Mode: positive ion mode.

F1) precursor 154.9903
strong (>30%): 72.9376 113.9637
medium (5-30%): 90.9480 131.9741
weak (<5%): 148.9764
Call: Likely inorganic or metal-containing ion. (p = 0.80). Retention time: 2.8 min.

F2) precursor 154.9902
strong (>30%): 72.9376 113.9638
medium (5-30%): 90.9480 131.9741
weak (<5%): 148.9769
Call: Likely inorganic or metal-containing ion. (p = 0.80). Retention time: 2.8 min.

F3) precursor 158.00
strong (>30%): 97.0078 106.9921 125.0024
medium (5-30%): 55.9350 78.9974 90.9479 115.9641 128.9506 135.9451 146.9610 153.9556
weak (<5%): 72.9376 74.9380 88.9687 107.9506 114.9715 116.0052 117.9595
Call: Likely inorganic or metal-containing ion. (p = 0.80). Retention time: 2.8 min.

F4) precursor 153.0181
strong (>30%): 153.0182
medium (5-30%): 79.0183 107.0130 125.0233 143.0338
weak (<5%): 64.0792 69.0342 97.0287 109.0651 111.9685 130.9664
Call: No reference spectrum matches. No formula scored well. Low-mass fragments fit 125.0233 C6H5O3+, 97.0287 C5H5O2+, 79.0183 C5H3O+. Retention time: 2.4 min.

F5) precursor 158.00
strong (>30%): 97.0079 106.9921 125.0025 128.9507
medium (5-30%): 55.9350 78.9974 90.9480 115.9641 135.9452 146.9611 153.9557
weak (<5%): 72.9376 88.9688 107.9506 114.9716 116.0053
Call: Likely inorganic or metal-containing ion. (p = 0.80). Retention time: 2.6 min.

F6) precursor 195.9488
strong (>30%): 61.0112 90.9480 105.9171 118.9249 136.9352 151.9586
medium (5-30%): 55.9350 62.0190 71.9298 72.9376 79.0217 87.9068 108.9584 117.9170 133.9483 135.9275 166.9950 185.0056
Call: Likely inorganic or metal-containing ion. (p = 0.80). Retention time: 2.8 min.

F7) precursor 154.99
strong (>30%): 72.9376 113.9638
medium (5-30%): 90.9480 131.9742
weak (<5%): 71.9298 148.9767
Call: Likely inorganic or metal-containing ion. (p = 0.80). Retention time: 2.7 min.

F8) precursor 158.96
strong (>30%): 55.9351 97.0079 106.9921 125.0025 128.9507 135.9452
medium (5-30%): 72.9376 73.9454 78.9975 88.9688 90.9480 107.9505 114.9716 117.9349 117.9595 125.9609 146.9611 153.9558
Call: Likely inorganic or metal-containing ion. (p = 0.80). Retention time: 2.6 min.

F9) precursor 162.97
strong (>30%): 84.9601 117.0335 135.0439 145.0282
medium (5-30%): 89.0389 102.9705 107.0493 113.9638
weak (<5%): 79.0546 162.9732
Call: Likely inorganic or metal-containing ion. A better scan would help confirm this. (p = 0.78). Retention time: 2.7 min.

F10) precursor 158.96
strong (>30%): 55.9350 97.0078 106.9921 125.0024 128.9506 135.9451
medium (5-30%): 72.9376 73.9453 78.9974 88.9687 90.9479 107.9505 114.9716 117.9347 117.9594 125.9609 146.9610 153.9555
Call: Likely inorganic or metal-containing ion. (p = 0.80). Retention time: 2.8 min.

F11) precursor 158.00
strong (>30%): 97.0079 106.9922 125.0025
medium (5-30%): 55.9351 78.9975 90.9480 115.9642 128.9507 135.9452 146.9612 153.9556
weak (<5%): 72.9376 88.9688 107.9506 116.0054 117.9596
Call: Likely inorganic or metal-containing ion. (p = 0.80). Retention time: 2.7 min.

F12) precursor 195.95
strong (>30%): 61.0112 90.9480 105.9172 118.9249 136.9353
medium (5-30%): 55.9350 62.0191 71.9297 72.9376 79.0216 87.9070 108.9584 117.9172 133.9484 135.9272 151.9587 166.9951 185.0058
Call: Likely inorganic or metal-containing ion. (p = 0.80). Retention time: 2.8 min.

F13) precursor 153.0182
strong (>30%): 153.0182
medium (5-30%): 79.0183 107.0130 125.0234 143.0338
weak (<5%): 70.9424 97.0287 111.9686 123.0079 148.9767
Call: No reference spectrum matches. No formula scored well. Low-mass fragments fit 125.0234 C6H5O3+, 97.0287 C5H5O2+, 79.0183 C5H3O+. Retention time: 2.6 min.

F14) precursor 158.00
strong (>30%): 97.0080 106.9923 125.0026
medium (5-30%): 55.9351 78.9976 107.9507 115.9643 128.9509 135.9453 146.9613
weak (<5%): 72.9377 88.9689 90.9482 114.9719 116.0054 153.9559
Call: Likely inorganic or metal-containing ion. (p = 0.80). Retention time: 2.3 min.

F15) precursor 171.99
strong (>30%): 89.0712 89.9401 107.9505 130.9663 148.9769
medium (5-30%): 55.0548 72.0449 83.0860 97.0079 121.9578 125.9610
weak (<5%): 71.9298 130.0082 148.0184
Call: Likely inorganic or metal-containing ion. (p = 0.80). Retention time: 2.8 min.

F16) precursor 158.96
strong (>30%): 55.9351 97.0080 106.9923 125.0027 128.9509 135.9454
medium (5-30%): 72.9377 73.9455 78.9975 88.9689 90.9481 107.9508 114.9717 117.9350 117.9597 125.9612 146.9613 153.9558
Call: Likely inorganic or metal-containing ion. (p = 0.80). Retention time: 2.7 min.

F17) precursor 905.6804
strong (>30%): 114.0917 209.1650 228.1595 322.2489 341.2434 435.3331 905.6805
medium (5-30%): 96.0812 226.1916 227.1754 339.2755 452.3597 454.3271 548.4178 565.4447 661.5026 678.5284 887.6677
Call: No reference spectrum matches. No formula scored well. Low-mass fragments fit 114.0917 C6H12NO+, 96.0812 C6H10N+. Retention time: 2.5 min.

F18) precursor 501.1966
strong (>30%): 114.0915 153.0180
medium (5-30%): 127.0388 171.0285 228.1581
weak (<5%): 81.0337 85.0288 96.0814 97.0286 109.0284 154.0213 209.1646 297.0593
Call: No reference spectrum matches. No formula scored well. Low-mass fragments fit 127.0388 C6H7O3+, 114.0915 C6H12NO+. Retention time: 2.7 min.

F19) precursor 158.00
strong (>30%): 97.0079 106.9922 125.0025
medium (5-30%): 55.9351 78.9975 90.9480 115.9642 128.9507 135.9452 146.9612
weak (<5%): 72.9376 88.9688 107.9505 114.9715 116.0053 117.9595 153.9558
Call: Likely inorganic or metal-containing ion. (p = 0.80). Retention time: 2.7 min.

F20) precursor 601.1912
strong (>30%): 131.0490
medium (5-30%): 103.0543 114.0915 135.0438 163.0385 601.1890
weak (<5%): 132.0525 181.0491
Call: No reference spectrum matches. No formula scored well. Low-mass fragments fit 131.0490 C9H7O+, 114.0915 C6H12NO+, 103.0543 C8H7+. Retention time: 2.8 min.

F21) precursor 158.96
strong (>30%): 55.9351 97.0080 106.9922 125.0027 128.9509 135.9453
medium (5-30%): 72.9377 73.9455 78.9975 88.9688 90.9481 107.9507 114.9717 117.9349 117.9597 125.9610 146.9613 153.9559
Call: Likely inorganic or metal-containing ion. (p = 0.80). Retention time: 2.5 min.

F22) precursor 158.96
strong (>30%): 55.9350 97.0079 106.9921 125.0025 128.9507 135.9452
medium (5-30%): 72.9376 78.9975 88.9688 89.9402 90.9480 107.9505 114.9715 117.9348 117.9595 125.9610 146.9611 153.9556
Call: Likely inorganic or metal-containing ion. (p = 0.80). Retention time: 2.7 min.

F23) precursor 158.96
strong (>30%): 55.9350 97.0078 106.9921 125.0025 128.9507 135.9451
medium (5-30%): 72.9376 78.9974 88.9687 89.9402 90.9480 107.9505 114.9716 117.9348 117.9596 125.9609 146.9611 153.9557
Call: Likely inorganic or metal-containing ion. (p = 0.80). Retention time: 2.8 min.

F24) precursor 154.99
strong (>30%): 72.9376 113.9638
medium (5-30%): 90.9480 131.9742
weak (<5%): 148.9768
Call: Likely inorganic or metal-containing ion. (p = 0.80). Retention time: 2.6 min.

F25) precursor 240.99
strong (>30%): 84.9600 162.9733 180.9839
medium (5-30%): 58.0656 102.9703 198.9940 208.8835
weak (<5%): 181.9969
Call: Likely inorganic or metal-containing ion. (p = 0.80). Retention time: 2.8 min.

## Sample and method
Organism or sample type: Euphorbiaceae
MS platform: Q-Exactive Plus
Preparation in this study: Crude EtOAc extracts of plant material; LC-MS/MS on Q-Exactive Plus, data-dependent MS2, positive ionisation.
Method: Q-Exactive Plus, ddMS2, positive mode
Material: plant crude extract
Setting: New Caledonia
Extract: ethyl acetate
Project: New Caledonian Euphorbiaceae part2
Repository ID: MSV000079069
